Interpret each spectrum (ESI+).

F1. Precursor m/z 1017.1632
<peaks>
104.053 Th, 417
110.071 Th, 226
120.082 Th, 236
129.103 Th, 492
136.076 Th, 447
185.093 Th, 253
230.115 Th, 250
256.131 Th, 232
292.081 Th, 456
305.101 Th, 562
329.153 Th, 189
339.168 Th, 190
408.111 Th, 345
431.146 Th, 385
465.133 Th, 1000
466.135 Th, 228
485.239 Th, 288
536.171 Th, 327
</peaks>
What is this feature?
Fragments with one fitting formula: 136.076 C8H10NO+, 129.103 C6H13N2O+, 120.082 C8H10N+. Possible markers: 136.076 (tyrosine immonium), 120.082 (phenylalanine immonium). Observed at 5.4 min.

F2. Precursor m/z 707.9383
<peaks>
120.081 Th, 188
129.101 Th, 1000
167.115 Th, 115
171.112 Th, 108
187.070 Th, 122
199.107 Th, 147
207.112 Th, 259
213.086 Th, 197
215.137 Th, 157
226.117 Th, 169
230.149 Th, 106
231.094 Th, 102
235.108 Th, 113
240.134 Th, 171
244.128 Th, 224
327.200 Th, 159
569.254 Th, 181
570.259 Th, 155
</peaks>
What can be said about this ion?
Fragments with one fitting formula: 120.081 C8H10N+. Possible markers: 120.081 (phenylalanine immonium). Observed at 3.9 min.

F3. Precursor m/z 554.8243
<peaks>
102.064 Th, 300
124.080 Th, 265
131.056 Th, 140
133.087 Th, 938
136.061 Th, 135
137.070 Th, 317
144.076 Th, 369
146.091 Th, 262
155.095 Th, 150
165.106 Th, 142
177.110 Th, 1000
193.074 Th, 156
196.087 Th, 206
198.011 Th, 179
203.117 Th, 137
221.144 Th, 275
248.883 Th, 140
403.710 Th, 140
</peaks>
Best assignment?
Fragments with one fitting formula: 146.091 C5H12N3O2+. Observed at 5.8 min.

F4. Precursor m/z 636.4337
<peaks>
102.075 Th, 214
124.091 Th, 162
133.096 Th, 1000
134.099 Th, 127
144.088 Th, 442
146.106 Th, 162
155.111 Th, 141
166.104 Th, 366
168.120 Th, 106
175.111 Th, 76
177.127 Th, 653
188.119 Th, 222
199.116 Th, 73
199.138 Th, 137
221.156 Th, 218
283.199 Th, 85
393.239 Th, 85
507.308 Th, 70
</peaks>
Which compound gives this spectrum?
Fragments with one fitting formula: 133.096 C5H13N2O2+. Observed at 5.6 min.

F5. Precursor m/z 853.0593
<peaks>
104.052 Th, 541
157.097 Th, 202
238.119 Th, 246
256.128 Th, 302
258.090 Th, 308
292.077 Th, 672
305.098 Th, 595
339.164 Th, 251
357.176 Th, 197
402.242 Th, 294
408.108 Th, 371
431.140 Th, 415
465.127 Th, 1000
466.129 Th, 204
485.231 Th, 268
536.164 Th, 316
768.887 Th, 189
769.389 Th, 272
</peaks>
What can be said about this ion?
Unassigned. Observed at 4.4 min.

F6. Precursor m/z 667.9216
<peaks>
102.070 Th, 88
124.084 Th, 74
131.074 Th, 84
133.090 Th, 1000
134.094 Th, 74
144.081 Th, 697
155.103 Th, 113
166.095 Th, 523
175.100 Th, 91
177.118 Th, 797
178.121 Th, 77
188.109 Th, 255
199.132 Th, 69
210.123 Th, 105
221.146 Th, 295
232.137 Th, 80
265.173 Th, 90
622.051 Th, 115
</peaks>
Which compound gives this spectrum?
Fragments with one fitting formula: 144.081 C10H10N+. Observed at 5.1 min.

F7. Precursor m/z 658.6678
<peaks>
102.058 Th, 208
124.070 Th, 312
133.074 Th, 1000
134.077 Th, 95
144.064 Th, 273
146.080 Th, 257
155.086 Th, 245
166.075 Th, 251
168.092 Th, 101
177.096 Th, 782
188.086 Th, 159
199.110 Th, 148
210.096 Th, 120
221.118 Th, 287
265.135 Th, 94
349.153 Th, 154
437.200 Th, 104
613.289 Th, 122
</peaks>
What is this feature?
Fragments with one fitting formula: 155.086 C12H11+, 146.080 C6H12NO3+. Observed at 5.7 min.

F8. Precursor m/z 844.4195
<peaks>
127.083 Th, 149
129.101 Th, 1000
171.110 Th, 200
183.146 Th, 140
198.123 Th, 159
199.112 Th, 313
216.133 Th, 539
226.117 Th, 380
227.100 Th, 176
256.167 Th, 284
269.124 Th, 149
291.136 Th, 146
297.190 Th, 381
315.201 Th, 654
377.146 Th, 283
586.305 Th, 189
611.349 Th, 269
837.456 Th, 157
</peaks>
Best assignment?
No annotation. Observed at 3.7 min.

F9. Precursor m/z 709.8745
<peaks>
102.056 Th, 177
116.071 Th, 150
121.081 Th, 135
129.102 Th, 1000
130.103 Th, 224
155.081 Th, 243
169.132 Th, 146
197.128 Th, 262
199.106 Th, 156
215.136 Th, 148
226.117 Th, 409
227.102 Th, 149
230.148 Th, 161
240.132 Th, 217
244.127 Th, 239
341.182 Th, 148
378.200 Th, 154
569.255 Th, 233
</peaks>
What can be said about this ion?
Fragments with one fitting formula: 116.071 C5H10NO2+, 102.056 C4H8NO2+. Observed at 4.0 min.

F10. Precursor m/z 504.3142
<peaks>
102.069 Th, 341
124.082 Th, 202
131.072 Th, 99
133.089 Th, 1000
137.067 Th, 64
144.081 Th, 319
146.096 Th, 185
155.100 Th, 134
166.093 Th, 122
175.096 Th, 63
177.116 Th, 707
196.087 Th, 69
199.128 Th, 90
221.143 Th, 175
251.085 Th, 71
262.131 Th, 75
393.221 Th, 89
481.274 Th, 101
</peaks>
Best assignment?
Fragments with one fitting formula: 146.096 C10H12N+, 144.081 C10H10N+. Observed at 5.3 min.

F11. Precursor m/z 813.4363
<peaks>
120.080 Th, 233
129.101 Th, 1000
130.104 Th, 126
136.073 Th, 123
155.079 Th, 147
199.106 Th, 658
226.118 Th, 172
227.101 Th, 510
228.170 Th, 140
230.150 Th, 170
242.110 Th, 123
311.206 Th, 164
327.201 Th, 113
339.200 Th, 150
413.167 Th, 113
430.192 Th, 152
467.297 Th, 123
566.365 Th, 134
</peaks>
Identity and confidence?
Fragments with one fitting formula: 120.080 C8H10N+. Possible markers: 120.080 (phenylalanine immonium). Observed at 4.7 min.

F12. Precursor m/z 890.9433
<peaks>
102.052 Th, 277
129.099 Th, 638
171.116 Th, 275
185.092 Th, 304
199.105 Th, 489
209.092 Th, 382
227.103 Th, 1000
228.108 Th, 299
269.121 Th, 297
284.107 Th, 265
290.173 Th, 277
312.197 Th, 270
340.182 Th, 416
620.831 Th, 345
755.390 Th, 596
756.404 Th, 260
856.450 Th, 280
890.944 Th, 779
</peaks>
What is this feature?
Not annotated. Observed at 4.0 min.

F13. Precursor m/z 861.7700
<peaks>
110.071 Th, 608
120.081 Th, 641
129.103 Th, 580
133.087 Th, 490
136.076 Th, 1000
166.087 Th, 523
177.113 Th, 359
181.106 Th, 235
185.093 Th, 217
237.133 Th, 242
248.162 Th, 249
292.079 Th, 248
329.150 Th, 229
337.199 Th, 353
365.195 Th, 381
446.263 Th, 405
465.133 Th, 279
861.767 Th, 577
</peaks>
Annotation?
Fragments with one fitting formula: 129.103 C6H13N2O+, 120.081 C8H10N+. Possible markers: 120.081 (phenylalanine immonium). Observed at 5.5 min.

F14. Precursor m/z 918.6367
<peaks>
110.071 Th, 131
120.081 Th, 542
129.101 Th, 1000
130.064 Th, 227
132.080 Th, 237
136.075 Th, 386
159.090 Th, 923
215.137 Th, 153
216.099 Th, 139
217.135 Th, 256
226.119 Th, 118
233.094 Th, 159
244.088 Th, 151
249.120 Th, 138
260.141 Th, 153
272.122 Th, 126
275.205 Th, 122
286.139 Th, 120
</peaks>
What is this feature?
Fragments with one fitting formula: 132.080 C9H10N+, 120.081 C8H10N+. Possible markers: 120.081 (phenylalanine immonium). Observed at 6.0 min.

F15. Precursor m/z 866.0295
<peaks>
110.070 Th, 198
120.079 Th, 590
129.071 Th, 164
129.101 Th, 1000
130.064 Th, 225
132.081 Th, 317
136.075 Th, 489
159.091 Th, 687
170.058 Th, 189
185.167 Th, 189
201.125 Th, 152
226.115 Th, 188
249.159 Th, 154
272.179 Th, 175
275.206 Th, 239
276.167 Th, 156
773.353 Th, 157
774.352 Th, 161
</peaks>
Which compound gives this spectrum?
Fragments with one fitting formula: 132.081 C9H10N+, 129.071 C10H9+. Observed at 6.0 min.

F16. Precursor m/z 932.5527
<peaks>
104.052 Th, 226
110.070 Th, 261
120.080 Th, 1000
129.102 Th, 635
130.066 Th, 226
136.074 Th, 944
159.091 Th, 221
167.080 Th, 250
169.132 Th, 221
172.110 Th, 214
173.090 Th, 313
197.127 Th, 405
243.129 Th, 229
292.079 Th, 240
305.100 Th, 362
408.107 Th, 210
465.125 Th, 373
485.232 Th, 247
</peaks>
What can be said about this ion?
Fragments with one fitting formula: 130.066 C9H8N+. Possible markers: 130.066 (indole methylene). Observed at 5.9 min.

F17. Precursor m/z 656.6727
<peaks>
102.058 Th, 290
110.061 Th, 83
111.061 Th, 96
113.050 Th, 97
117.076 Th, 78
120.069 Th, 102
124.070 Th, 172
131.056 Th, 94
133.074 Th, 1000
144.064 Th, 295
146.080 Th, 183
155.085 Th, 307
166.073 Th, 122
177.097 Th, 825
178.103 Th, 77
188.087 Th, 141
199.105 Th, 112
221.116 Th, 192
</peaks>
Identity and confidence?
Fragments with one fitting formula: 155.085 C12H11+, 146.080 C6H12NO3+. Observed at 5.7 min.

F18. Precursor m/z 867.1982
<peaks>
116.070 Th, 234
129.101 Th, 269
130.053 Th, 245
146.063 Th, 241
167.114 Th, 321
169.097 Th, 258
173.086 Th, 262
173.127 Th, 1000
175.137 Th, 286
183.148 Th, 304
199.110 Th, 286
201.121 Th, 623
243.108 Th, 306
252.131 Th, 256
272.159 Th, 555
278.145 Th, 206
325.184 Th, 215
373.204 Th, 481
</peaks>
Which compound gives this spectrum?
Fragments with one fitting formula: 116.070 C5H10NO2+. Observed at 4.4 min.

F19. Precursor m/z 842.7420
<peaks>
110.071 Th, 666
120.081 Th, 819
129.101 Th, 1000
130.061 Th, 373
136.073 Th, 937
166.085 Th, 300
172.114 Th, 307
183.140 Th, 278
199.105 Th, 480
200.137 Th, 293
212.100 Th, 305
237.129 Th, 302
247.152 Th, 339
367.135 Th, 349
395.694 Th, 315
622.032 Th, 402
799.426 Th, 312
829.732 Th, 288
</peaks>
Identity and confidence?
Fragments with one fitting formula: 120.081 C8H10N+. Possible markers: 120.081 (phenylalanine immonium). Observed at 5.9 min.

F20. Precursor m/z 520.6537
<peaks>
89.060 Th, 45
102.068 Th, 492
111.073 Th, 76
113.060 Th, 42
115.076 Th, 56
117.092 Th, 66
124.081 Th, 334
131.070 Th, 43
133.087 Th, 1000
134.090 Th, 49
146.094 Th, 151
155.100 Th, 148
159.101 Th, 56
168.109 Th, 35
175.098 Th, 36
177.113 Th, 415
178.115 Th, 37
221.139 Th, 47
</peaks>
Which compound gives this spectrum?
Fragments with one fitting formula: 117.092 C6H13O2+, 115.076 C6H11O2+. Observed at 5.4 min.

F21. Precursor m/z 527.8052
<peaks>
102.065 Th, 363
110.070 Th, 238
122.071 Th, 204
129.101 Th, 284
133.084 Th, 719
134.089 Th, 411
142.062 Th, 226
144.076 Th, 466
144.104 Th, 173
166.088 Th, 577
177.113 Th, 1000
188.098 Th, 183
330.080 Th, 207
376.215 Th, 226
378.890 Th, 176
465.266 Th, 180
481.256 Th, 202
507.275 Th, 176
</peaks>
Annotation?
Fragments with one fitting formula: 102.065 C3H8N3O+. Observed at 4.8 min.

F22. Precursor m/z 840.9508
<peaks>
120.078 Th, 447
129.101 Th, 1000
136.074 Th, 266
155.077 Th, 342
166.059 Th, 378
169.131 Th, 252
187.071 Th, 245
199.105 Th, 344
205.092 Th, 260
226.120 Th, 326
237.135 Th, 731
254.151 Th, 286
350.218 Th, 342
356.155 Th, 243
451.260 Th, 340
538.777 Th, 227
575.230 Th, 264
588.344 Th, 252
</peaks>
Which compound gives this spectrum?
Unassigned. Observed at 4.6 min.

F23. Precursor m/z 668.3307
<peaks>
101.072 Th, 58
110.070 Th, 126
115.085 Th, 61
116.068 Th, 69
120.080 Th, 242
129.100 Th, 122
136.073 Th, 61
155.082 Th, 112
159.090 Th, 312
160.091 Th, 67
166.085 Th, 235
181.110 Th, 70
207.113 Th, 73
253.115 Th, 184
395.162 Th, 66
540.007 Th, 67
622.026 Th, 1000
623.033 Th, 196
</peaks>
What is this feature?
Fragments with one fitting formula: 120.080 C8H10N+, 101.072 C4H9N2O+. Possible markers: 120.080 (phenylalanine immonium). Observed at 5.9 min.

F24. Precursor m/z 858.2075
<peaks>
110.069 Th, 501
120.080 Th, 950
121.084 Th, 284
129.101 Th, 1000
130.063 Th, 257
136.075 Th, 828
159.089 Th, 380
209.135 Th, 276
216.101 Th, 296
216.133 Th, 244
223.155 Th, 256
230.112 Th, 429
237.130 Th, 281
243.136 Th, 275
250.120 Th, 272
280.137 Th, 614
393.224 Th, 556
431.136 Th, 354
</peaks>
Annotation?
Fragments with one fitting formula: 120.080 C8H10N+. Possible markers: 120.080 (phenylalanine immonium). Observed at 6.2 min.

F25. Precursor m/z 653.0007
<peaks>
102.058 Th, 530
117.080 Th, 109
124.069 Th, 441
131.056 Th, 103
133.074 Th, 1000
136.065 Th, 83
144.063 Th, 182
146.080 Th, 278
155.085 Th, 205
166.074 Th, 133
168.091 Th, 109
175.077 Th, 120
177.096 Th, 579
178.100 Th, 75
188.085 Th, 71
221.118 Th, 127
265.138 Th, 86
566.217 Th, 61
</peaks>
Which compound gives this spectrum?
Fragments with one fitting formula: 155.085 C12H11+, 146.080 C6H12NO3+. Observed at 5.7 min.

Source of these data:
Species: Homo sapiens
MS platform: maXis
Preparation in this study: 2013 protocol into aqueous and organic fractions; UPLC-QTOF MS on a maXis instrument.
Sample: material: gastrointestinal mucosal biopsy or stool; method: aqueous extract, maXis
Project: Human dataset
Keywords: Human, Gastrointestinal tract
